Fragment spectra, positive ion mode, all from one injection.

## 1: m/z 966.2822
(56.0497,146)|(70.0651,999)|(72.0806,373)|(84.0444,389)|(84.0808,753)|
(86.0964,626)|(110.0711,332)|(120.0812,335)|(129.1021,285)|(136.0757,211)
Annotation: Small ions: 136.0757 C8H10NO+, 129.1021 C6H13N2O+, 120.0812 C8H10N+, 110.0711 C5H8N3+, 86.0964 C5H12N+, 84.0808 C5H10N+, 84.0444 C4H6NO+, 72.0806 C4H10N+, 70.0651 C4H8N+, 56.0497 C3H6N+. Often a marker: 136.0757 (tyrosine immonium), 120.0812 (phenylalanine immonium), 110.0711 (histidine immonium); isomers are possible. Retention 304 s.

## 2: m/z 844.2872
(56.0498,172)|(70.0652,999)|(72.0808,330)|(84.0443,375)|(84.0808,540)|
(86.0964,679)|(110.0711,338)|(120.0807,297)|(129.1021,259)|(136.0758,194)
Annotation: Small ions: 136.0758 C8H10NO+, 129.1021 C6H13N2O+, 120.0807 C8H10N+, 110.0711 C5H8N3+, 86.0964 C5H12N+, 84.0808 C5H10N+, 84.0443 C4H6NO+, 72.0808 C4H10N+, 70.0652 C4H8N+, 56.0498 C3H6N+. Often a marker: 136.0758 (tyrosine immonium), 120.0807 (phenylalanine immonium), 110.0711 (histidine immonium); isomers are possible. Retention 303 s.

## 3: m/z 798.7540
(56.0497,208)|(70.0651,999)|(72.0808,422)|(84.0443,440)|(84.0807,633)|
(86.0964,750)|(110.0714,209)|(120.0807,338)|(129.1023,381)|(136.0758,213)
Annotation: Small ions: 136.0758 C8H10NO+, 129.1023 C6H13N2O+, 120.0807 C8H10N+, 110.0714 C5H8N3+, 86.0964 C5H12N+, 84.0807 C5H10N+, 84.0443 C4H6NO+, 72.0808 C4H10N+, 70.0651 C4H8N+, 56.0497 C3H6N+. Often a marker: 136.0758 (tyrosine immonium), 120.0807 (phenylalanine immonium), 110.0714 (histidine immonium); isomers are possible. Retention 304 s.

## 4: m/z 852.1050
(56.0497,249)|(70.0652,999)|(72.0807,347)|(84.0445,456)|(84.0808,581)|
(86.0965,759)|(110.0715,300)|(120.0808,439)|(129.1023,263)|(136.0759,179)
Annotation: Small ions: 136.0759 C8H10NO+, 129.1023 C6H13N2O+, 120.0808 C8H10N+, 110.0715 C5H8N3+, 86.0965 C5H12N+, 84.0808 C5H10N+, 84.0445 C4H6NO+, 72.0807 C4H10N+, 70.0652 C4H8N+, 56.0497 C3H6N+. Often a marker: 136.0759 (tyrosine immonium), 120.0808 (phenylalanine immonium), 110.0715 (histidine immonium); isomers are possible. Retention 304 s.

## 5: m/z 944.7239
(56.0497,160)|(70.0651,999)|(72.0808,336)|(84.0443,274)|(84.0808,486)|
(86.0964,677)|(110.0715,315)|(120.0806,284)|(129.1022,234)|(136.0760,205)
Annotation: Small ions: 136.0760 C8H10NO+, 129.1022 C6H13N2O+, 120.0806 C8H10N+, 110.0715 C5H8N3+, 86.0964 C5H12N+, 84.0808 C5H10N+, 84.0443 C4H6NO+, 72.0808 C4H10N+, 70.0651 C4H8N+, 56.0497 C3H6N+. Often a marker: 136.0760 (tyrosine immonium), 120.0806 (phenylalanine immonium), 110.0715 (histidine immonium); isomers are possible. Retention 303 s.

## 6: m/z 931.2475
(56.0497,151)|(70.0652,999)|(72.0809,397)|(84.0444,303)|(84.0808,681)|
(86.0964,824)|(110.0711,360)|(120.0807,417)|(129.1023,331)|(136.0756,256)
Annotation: Small ions: 136.0756 C8H10NO+, 129.1023 C6H13N2O+, 120.0807 C8H10N+, 110.0711 C5H8N3+, 86.0964 C5H12N+, 84.0808 C5H10N+, 84.0444 C4H6NO+, 72.0809 C4H10N+, 70.0652 C4H8N+, 56.0497 C3H6N+. Often a marker: 136.0756 (tyrosine immonium), 120.0807 (phenylalanine immonium), 110.0711 (histidine immonium); isomers are possible. Retention 303 s.

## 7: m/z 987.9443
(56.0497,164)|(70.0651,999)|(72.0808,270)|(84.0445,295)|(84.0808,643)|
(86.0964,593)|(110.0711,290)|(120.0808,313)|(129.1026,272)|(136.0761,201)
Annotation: Small ions: 136.0761 C8H10NO+, 129.1026 C6H13N2O+, 120.0808 C8H10N+, 110.0711 C5H8N3+, 86.0964 C5H12N+, 84.0808 C5H10N+, 84.0445 C4H6NO+, 72.0808 C4H10N+, 70.0651 C4H8N+, 56.0497 C3H6N+. Often a marker: 136.0761 (tyrosine immonium), 120.0808 (phenylalanine immonium), 110.0711 (histidine immonium); isomers are possible. Retention 303 s.

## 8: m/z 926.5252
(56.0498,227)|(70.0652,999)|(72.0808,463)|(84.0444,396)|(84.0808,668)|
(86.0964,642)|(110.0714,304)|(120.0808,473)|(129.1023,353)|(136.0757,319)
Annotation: Small ions: 136.0757 C8H10NO+, 129.1023 C6H13N2O+, 120.0808 C8H10N+, 110.0714 C5H8N3+, 86.0964 C5H12N+, 84.0808 C5H10N+, 84.0444 C4H6NO+, 72.0808 C4H10N+, 70.0652 C4H8N+, 56.0498 C3H6N+. Often a marker: 136.0757 (tyrosine immonium), 120.0808 (phenylalanine immonium), 110.0714 (histidine immonium); isomers are possible. Retention 302 s.

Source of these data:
Species: Mus musculus
Mass spectrometer: Q Exactive
Extract: 70% methanol
Material: ileum
Title: BAAT knockout mouse metabolome
Repository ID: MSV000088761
